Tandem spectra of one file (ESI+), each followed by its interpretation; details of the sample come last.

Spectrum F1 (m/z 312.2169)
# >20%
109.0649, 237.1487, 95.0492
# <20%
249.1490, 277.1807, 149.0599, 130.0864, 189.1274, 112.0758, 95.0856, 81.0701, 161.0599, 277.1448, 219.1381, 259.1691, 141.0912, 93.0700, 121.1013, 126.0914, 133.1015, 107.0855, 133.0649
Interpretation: Likely formula C17H26O4 ([M+NH4]+, ion C17H30NO4+). This scan alone may not settle the call. (p = 0.71). It comes off at 7.7 min.
Annotated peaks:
277.1807 C17H25O3+ (loss of H2O + NH3)
259.1691 C17H23O2+ (loss of 2 H2O + NH3)
249.1490 C15H21O3+ (loss of C2H9NO)
237.1487 C14H21O3+ (loss of C3H9NO)
219.1381 C14H19O2+ (loss of C3H11NO2)
161.0599 C10H9O2+
149.0599 C9H9O2+
141.0912 C8H13O2+
133.1015 C10H13+
133.0649 C9H9O+
121.1013 C9H13+
109.0649 C7H9O+
107.0855 C8H11+
95.0856 C7H11+
95.0492 C6H7O+
93.0700 C7H9+
81.0701 C6H9+

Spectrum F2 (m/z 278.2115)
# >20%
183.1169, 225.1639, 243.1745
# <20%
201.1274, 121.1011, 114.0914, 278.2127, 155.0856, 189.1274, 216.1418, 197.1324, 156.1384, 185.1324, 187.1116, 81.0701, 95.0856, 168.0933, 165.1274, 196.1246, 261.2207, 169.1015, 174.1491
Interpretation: Likely formula C17H24O2 ([M+NH4]+, ion C17H28NO2+). (p = 0.74). It comes off at 9.9 min.
Annotated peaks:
278.2127 precursor
243.1745 C17H23O+ (loss of H2O + NH3)
225.1639 C17H21+ (loss of 2 H2O + NH3)
201.1274 C14H17O+ (loss of C3H11NO)
189.1274 C13H17O+ (loss of C4H11NO)
183.1169 C14H15+ (loss of C3H13NO2)
121.1011 C9H13+

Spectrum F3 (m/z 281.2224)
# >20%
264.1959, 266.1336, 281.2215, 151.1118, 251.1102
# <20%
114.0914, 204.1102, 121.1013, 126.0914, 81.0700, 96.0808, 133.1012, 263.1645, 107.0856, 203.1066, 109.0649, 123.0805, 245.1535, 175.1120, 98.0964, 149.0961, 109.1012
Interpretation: Tentative composition C16H29N2O2+. (p = 0.72). It comes off at 7.4 min.
Annotated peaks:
281.2215 precursor
264.1959 C16H26NO2+ (loss of NH3)
151.1118 C10H15O+
133.1012 C10H13+
126.0914 C7H12NO+
123.0805 C8H11O+
121.1013 C9H13+
114.0914 C6H12NO+
109.0649 C7H9O+
107.0856 C8H11+
96.0808 C6H10N+
81.0700 C6H9+

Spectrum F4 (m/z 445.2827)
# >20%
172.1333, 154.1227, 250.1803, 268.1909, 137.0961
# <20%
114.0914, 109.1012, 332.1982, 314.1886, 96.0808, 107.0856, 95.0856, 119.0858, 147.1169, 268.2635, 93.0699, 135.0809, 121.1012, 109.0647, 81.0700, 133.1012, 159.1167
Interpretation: Ranked ion formulas (unconfirmed): C22H42N2O5P+ 0.60. The first would be C22H41N2O5P as [M+H]+. Under C22H42N2O5P+: peaks explained: 332.1982 C16H31NO4P+, 314.1886 C16H29NO3P+, 268.2635 C17H34NO+, 250.1803 C15H24NO2+, 172.1333 C9H18NO2+, 154.1227 C9H16NO+, 147.1169 C11H15+, 137.0961 C9H13O+, 135.0809 C9H11O+, 121.1012 C9H13+, 119.0858 C9H11+, 114.0914 C6H12NO+, 109.1012 C8H13+, 109.0647 C7H9O+, 107.0856 C8H11+, 96.0808 C6H10N+, 95.0856 C7H11+, 93.0699 C7H9+, 81.0700 C6H9+. It comes off at 9.5 min.

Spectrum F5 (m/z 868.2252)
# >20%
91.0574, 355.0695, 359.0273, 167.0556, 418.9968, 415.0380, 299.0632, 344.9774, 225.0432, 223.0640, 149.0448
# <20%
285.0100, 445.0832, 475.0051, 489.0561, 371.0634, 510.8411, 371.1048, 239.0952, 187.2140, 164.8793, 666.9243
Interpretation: Likely siloxane background ion. (p = 0.95). It comes off at 12.0 min.

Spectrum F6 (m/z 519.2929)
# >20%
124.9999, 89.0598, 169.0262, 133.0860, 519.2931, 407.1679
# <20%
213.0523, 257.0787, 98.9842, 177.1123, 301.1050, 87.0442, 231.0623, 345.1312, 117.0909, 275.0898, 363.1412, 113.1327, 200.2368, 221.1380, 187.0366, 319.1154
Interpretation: By mass alone: 133.0860 C6H13O3+, 89.0598 C4H9O2+. Often a marker: 133.0860 (polyethylene glycol unit), 89.0598 (polyethylene glycol unit); isomers are possible. Ranked ion formulas (unconfirmed): C27H44NaO8+ 0.31. It comes off at 8.8 min.

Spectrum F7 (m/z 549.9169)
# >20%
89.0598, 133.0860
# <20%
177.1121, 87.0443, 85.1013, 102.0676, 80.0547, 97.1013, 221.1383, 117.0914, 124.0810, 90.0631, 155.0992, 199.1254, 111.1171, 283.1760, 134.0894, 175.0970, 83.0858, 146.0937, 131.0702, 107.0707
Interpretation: By mass alone: 133.0860 C6H13O3+, 117.0914 C6H13O2+, 97.1013 C7H13+, 89.0598 C4H9O2+, 87.0443 C4H7O2+, 85.1013 C6H13+. Often a marker: 133.0860 (polyethylene glycol unit), 89.0598 (polyethylene glycol unit); isomers are possible. It comes off at 12.6 min.

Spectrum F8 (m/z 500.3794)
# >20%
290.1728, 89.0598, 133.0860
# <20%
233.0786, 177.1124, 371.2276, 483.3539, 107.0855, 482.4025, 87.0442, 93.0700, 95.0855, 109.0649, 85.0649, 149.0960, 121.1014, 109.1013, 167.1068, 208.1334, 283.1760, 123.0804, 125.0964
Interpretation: Tentative composition C24H54NO9+. This ion alone may not settle the call. (p = 0.77). It comes off at 9.7 min.
Annotated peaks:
483.3539 C24H51O9+ (loss of NH3)
371.2276 C16H35O9+
177.1124 C8H17O4+
133.0860 C6H13O3+
107.0855 C8H11+
95.0855 C7H11+
93.0700 C7H9+
89.0598 C4H9O2+
87.0442 C4H7O2+

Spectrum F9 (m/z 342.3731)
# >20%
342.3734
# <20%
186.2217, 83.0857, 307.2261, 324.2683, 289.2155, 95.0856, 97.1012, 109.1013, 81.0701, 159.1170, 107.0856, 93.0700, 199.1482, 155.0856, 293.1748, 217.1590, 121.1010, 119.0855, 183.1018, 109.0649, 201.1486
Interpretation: Ion formula C22H48NO+; adduct and structure open. This scan alone may not settle the call. It comes off at 9.7 min.

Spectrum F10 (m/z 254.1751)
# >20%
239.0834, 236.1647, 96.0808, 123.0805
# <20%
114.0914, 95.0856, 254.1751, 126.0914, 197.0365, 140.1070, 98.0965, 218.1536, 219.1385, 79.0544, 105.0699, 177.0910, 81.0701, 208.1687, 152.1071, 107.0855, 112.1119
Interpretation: Ion formula C14H24NO3+; adduct and structure open. (p = 1.00). It comes off at 10.6 min.
Annotated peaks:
254.1751 precursor
236.1647 C14H22NO2+ (loss of H2O)
140.1070 C8H14NO+
126.0914 C7H12NO+
123.0805 C8H11O+
114.0914 C6H12NO+
98.0965 C6H12N+
96.0808 C6H10N+
95.0856 C7H11+

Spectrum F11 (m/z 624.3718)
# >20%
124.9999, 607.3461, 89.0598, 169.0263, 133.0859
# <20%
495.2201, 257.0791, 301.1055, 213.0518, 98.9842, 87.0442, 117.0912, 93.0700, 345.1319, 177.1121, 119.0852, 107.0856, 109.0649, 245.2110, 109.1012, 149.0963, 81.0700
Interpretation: Precursor loses NH3 to 607.3461. Ranked ion formulas (unconfirmed): C31H55NNaO10+ 0.57. The first would be C31H55NO10 as [M+Na]+. Under C31H55NNaO10+: assigned ions: 607.3461 C31H52NaO10+, 495.2201 C23H36NaO10+, 177.1121 C8H17O4+, 133.0859 C6H13O3+, 117.0912 C6H13O2+, 93.0700 C7H9+, 89.0598 C4H9O2+, 87.0442 C4H7O2+. It comes off at 9.1 min.

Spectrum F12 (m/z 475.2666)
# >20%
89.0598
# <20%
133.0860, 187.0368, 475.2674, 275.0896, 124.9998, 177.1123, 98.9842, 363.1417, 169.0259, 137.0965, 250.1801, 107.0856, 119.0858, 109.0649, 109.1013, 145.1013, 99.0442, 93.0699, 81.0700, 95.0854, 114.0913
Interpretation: By mass alone: 133.0860 C6H13O3+, 89.0598 C4H9O2+. Often a marker: 133.0860 (polyethylene glycol unit), 89.0598 (polyethylene glycol unit); isomers are possible. Ranked ion formulas (unconfirmed): C25H40NaO7+ 0.29. It comes off at 7.7 min.

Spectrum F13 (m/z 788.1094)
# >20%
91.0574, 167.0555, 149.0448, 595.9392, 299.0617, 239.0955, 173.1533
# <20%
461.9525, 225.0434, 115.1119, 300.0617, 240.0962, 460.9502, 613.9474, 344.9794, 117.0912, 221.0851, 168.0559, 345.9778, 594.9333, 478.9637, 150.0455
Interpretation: By mass alone: 173.1533 C10H21O2+, 149.0448 C5H9O5+, 117.0912 C6H13O2+, 115.1119 C7H15O+. It comes off at 11.4 min.

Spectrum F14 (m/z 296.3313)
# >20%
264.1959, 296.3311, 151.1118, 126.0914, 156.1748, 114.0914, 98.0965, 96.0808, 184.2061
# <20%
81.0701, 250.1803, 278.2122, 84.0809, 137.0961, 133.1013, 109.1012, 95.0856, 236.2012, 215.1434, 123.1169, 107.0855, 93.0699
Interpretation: Ion formula C20H42N+; adduct and structure open. This scan alone may not settle the call. Some main peaks are unassigned, so the spectrum may be mixed. It comes off at 10.0 min.

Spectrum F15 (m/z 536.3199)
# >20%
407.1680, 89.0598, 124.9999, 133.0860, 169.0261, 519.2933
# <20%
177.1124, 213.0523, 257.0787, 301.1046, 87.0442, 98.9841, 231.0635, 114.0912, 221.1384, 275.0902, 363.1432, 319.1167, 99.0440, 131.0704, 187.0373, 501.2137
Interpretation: Precursor loses NH3 to 519.2933. By mass alone: 133.0860 C6H13O3+, 89.0598 C4H9O2+, 87.0442 C4H7O2+. Often a marker: 133.0860 (polyethylene glycol unit), 89.0598 (polyethylene glycol unit); isomers are possible. Ranked ion formulas (unconfirmed): C27H47NNaO8+ 0.47. It comes off at 6.8 min.

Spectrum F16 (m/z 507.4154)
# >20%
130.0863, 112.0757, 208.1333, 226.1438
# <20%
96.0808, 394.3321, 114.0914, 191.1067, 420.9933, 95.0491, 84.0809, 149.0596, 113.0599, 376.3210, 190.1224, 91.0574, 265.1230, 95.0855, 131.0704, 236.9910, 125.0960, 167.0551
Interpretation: Tentative composition C30H55N2O4+. This scan alone may not settle the call. (p = 0.75). It comes off at 11.2 min.
Annotated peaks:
394.3321 C24H44NO3+
226.1438 C12H20NO3+
208.1333 C12H18NO2+
191.1067 C12H15O2+
130.0863 C6H12NO2+
114.0914 C6H12NO+
112.0757 C6H10NO+
96.0808 C6H10N+

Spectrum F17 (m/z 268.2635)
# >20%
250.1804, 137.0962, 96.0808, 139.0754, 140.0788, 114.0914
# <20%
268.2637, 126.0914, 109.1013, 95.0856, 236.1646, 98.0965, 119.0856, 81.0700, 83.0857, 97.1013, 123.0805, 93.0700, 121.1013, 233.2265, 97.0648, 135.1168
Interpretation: Tentative composition C17H34NO+. Possibly formed in the source. (p = 0.58). It comes off at 10.2 min.
Annotated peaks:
268.2637 precursor
233.2265 C17H29+ (loss of H2O + NH3)
137.0962 C9H13O+
135.1168 C10H15+
126.0914 C7H12NO+
123.0805 C8H11O+
121.1013 C9H13+
119.0856 C9H11+
114.0914 C6H12NO+
109.1013 C8H13+
98.0965 C6H12N+
97.1013 C7H13+
97.0648 C6H9O+
96.0808 C6H10N+
95.0856 C7H11+
93.0700 C7H9+
83.0857 C6H11+
81.0700 C6H9+

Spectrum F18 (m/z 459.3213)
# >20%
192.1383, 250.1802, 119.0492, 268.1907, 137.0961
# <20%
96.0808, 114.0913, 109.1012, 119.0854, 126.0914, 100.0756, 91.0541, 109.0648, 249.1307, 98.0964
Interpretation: Ranked ion formulas (unconfirmed): C27H43N2O4+ 0.80. The first would be C27H42N2O4 as [M+H]+. Under C27H43N2O4+: peaks explained: 268.1907 C15H26NO3+, 250.1802 C15H24NO2+, 192.1383 C12H18NO+, 137.0961 C9H13O+, 119.0492 C8H7O+, 96.0808 C6H10N+. It comes off at 8.0 min.

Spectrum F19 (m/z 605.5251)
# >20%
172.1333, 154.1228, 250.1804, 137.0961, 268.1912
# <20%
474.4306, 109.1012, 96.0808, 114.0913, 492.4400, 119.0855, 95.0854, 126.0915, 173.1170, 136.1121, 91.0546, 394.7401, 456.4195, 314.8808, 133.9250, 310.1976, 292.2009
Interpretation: Ranked ion formulas (unconfirmed): C37H69N2O4+ 0.73. Under C37H69N2O4+: assigned ions: 492.4400 C31H58NO3+, 474.4306 C31H56NO2+, 268.1912 C15H26NO3+, 250.1804 C15H24NO2+, 172.1333 C9H18NO2+, 154.1228 C9H16NO+, 137.0961 C9H13O+, 114.0913 C6H12NO+, 109.1012 C8H13+, 96.0808 C6H10N+. It comes off at 12.8 min.

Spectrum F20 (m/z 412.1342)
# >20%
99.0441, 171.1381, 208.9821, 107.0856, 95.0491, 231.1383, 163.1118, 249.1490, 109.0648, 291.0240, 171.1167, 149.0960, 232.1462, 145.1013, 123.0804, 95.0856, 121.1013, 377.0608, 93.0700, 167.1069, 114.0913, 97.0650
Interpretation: By mass alone: 171.1381 C10H19O2+, 171.1167 C13H15+, 167.1069 C10H15O2+, 163.1118 C11H15O+, 149.0960 C10H13O+, 145.1013 C11H13+, 123.0804 C8H11O+, 121.1013 C9H13+, 114.0913 C6H12NO+, 109.0648 C7H9O+, 107.0856 C8H11+, 99.0441 C5H7O2+, 97.0650 C6H9O+, 95.0856 C7H11+, 95.0491 C6H7O+, 93.0700 C7H9+. Ranked ion formulas (unconfirmed): C13H28NNaO10P+ 0.10. It comes off at 8.6 min.

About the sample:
Source given for the study: environmental samples
Mass spectrometer: Q Exactive
Study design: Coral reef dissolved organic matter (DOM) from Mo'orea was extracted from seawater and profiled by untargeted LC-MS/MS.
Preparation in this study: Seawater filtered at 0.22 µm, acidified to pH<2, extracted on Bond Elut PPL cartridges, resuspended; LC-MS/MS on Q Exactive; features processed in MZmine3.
Material: seawater DOM (PPL extract)
Setting: coral reef, Mo'orea
Method: Q Exactive LC-MS/MS, PPL extract
Study: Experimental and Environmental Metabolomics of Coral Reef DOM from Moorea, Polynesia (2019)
